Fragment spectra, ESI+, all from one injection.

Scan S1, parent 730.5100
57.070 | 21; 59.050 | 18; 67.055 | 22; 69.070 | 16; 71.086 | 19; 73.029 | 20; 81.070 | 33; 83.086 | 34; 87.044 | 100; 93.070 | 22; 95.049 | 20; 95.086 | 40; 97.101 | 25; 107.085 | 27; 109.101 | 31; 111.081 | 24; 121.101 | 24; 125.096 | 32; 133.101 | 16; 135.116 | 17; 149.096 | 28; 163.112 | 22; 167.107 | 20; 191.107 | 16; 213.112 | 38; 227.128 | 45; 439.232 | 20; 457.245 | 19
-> Tentative composition C39H72NO11+. Retention time: 5.8 min.
Peak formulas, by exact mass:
  57.070 C4H9+
  59.050 C3H7O+
  67.055 C5H7+
  69.070 C5H9+
  71.086 C5H11+
  73.029 C3H5O2+
  81.070 C6H9+
  83.086 C6H11+
  87.044 C4H7O2+
  93.070 C7H9+
  95.049 C6H7O+
  95.086 C7H11+
  97.101 C7H13+
  107.085 C8H11+
  109.101 C8H13+
  111.081 C7H11O+
  135.116 C10H15+
  149.096 C10H13O+
  163.112 C11H15O+
  167.107 C10H15O2+
  191.107 C12H15O2+
  213.112 C11H17O4+
  227.128 C12H19O4+
  457.245 C23H37O9+

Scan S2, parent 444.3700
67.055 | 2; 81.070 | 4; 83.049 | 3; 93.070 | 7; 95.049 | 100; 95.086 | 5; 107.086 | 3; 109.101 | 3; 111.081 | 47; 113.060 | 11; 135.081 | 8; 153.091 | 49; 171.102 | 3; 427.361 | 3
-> Tentative composition C25H50NO5+. Retention time: 5.8 min.
Peak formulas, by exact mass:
  93.070 C7H9+
  95.049 C6H7O+
  95.086 C7H11+
  111.081 C7H11O+
  113.060 C6H9O2+
  135.081 C9H11O+
  153.091 C9H13O2+

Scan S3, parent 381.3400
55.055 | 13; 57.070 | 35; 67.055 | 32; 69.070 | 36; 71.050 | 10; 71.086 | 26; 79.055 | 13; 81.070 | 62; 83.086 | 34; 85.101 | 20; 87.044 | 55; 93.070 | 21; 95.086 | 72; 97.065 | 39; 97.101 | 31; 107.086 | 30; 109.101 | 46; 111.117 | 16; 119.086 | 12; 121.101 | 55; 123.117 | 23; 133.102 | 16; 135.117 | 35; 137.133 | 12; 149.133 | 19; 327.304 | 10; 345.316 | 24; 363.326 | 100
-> Small ions: 149.133 C11H17+, 137.133 C10H17+, 135.117 C10H15+, 123.117 C9H15+, 119.086 C9H11+, 111.117 C8H15+, 109.101 C8H13+, 107.086 C8H11+, 97.101 C7H13+, 95.086 C7H11+, 93.070 C7H9+, 87.044 C4H7O2+, 85.101 C6H13+, 83.086 C6H11+, 81.070 C6H9+, 79.055 C6H7+, 71.086 C5H11+, 71.050 C4H7O+, 69.070 C5H9+, 67.055 C5H7+, 57.070 C4H9+, 55.055 C4H7+. Formula: undetermined. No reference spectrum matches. Retention time: 5.8 min.

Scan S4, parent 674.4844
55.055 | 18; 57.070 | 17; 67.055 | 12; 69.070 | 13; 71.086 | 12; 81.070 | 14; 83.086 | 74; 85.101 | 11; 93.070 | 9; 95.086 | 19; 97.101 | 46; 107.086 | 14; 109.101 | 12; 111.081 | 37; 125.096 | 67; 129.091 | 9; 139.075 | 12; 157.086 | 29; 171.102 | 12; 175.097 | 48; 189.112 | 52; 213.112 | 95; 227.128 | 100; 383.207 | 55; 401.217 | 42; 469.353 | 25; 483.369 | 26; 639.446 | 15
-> Tentative composition C36H68NO10+. Retention time: 5.9 min.
Peak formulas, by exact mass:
  55.055 C4H7+
  57.070 C4H9+
  67.055 C5H7+
  69.070 C5H9+
  71.086 C5H11+
  81.070 C6H9+
  83.086 C6H11+
  85.101 C6H13+
  93.070 C7H9+
  95.086 C7H11+
  97.101 C7H13+
  107.086 C8H11+
  109.101 C8H13+
  111.081 C7H11O+
  129.091 C7H13O2+
  139.075 C8H11O2+
  157.086 C8H13O3+
  171.102 C9H15O3+
  175.097 C8H15O4+
  189.112 C9H17O4+
  213.112 C11H17O4+
  227.128 C12H19O4+
  401.217 C20H33O8+
  469.353 C27H49O6+
  483.369 C28H51O6+
  639.446 C36H63O9+ loss of H2O + NH3

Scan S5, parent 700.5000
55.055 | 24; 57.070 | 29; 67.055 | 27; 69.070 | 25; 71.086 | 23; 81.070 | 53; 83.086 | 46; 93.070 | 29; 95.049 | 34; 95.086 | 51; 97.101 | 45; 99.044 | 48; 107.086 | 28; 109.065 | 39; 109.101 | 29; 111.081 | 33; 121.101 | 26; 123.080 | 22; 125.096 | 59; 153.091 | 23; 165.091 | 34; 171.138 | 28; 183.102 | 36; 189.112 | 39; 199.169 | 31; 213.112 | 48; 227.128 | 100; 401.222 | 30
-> Tentative composition C38H70NO10+. Retention time: 5.9 min.
Peak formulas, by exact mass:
  55.055 C4H7+
  57.070 C4H9+
  67.055 C5H7+
  69.070 C5H9+
  71.086 C5H11+
  81.070 C6H9+
  83.086 C6H11+
  93.070 C7H9+
  95.049 C6H7O+
  95.086 C7H11+
  97.101 C7H13+
  99.044 C5H7O2+
  107.086 C8H11+
  109.065 C7H9O+
  109.101 C8H13+
  111.081 C7H11O+
  153.091 C9H13O2+
  165.091 C10H13O2+
  171.138 C10H19O2+
  183.102 C10H15O3+
  189.112 C9H17O4+
  199.169 C12H23O2+
  213.112 C11H17O4+
  227.128 C12H19O4+

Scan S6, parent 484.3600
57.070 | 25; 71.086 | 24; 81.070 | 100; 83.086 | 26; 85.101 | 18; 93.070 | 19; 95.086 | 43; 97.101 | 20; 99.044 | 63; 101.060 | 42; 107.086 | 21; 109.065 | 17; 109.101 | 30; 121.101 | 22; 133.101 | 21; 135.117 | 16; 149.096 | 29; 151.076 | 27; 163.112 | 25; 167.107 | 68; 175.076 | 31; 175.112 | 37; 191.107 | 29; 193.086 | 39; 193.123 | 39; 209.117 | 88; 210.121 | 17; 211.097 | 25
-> Small ions: 163.112 C11H15O+, 149.096 C10H13O+, 135.117 C10H15+, 109.101 C8H13+, 107.086 C8H11+, 97.101 C7H13+, 95.086 C7H11+, 93.070 C7H9+, 85.101 C6H13+, 83.086 C6H11+, 81.070 C6H9+, 71.086 C5H11+, 57.070 C4H9+. Formula: undetermined. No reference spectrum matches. Retention time: 5.9 min.

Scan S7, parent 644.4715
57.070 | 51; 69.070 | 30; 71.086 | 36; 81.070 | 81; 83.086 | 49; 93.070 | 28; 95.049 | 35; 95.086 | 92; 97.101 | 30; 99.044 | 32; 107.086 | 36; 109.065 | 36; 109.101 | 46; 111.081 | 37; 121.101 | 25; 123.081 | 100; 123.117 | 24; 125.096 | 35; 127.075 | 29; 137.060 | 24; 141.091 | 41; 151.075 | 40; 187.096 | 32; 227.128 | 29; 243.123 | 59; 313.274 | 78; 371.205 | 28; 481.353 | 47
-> Ion C35H66NO9+, likely [M+NH4]+ of C35H62O9; structure open. Retention time: 5.9 min.
Peak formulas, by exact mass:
  57.070 C4H9+
  69.070 C5H9+
  71.086 C5H11+
  81.070 C6H9+
  83.086 C6H11+
  93.070 C7H9+
  95.049 C6H7O+
  95.086 C7H11+
  97.101 C7H13+
  99.044 C5H7O2+
  107.086 C8H11+
  109.065 C7H9O+
  109.101 C8H13+
  111.081 C7H11O+
  123.117 C9H15+
  127.075 C7H11O2+
  137.060 C8H9O2+
  141.091 C8H13O2+
  151.075 C9H11O2+
  187.096 C9H15O4+
  227.128 C12H19O4+
  243.123 C12H19O5+
  313.274 C19H37O3+
  371.205 C19H31O7+
  481.353 C28H49O6+

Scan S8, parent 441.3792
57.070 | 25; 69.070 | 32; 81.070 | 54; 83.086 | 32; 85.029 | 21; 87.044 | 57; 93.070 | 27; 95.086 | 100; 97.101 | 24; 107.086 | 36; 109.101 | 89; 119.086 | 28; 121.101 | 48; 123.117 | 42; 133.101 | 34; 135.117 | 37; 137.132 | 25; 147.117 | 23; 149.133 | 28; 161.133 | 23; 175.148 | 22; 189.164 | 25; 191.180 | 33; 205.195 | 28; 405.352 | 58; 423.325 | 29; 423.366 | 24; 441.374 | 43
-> Small ions: 161.133 C12H17+, 149.133 C11H17+, 147.117 C11H15+, 137.132 C10H17+, 135.117 C10H15+, 123.117 C9H15+, 119.086 C9H11+, 109.101 C8H13+, 107.086 C8H11+, 97.101 C7H13+, 95.086 C7H11+, 93.070 C7H9+, 87.044 C4H7O2+, 85.029 C4H5O2+, 83.086 C6H11+, 81.070 C6H9+, 69.070 C5H9+, 57.070 C4H9+. Formula: undetermined. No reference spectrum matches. Retention time: 5.9 min.

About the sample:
Organism or sample type: Homo sapiens
Instrument: Q Exactive
Extract: ethanol-water (9:1)
Material: vagina
Method: C18 positive ESI, Q Exactive
Clinical group: healthy
Data set: Amerindians UrbanizationGradient
